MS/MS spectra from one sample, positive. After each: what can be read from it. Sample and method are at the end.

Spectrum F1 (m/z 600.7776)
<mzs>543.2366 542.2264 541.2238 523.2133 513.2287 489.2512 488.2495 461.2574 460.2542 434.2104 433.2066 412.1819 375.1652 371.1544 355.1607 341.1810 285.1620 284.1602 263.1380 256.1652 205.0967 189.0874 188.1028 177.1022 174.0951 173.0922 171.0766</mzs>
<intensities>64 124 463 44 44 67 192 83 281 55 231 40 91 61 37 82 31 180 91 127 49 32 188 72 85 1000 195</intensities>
Fragments with one fitting formula: 173.0922 C7H13N2O3+, 171.0766 C7H11N2O3+. RT = 5.3 min

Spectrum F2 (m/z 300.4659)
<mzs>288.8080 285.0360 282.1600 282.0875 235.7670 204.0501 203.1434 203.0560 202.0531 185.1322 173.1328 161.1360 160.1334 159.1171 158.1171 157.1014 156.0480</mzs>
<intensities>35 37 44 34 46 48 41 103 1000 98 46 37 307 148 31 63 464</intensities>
Unknown. RT = 4.7 min

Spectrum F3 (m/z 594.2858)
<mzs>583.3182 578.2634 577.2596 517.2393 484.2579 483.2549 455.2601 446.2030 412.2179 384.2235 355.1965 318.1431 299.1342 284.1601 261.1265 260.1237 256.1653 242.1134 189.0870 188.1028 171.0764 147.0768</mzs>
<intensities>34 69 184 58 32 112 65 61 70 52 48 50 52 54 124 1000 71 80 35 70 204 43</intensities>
Candidate ion formulas, none certain: C25H44N3O13+, score 0.59. Assuming C25H44N3O13+: fragment formulas: 577.2596 C25H41N2O13+, 517.2393 C23H37N2O11+, 483.2549 C20H39N2O11+, 455.2601 C19H39N2O10+, 412.2179 C17H34NO10+, 384.2235 C16H34NO9+, 355.1965 C15H31O9+, 299.1342 C11H23O9+, 284.1601 C13H22N3O4+, 260.1237 C10H18N3O5+, 256.1653 C12H22N3O3+, 242.1134 C10H16N3O4+, 188.1028 C7H14N3O3+, 171.0764 C7H11N2O3+, 147.0768 C5H11N2O3+. Losses from the precursor: NH3 to 577.2596. RT = 5.0 min

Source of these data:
Sample origin: Actinomadura sp.
MS platform: maXis
Study design: Mass spectrometry data of Actinomadura sp. strain wmmb499, a prolific producer of natural products including forazoline, ecteinamycin and halomadurones.
Run details: method: maXis QTOF MS/MS; strain: WMMB499
Dataset: An Actinomadura Sp. known as wmmb499 which is a prolific producer of new natural products.
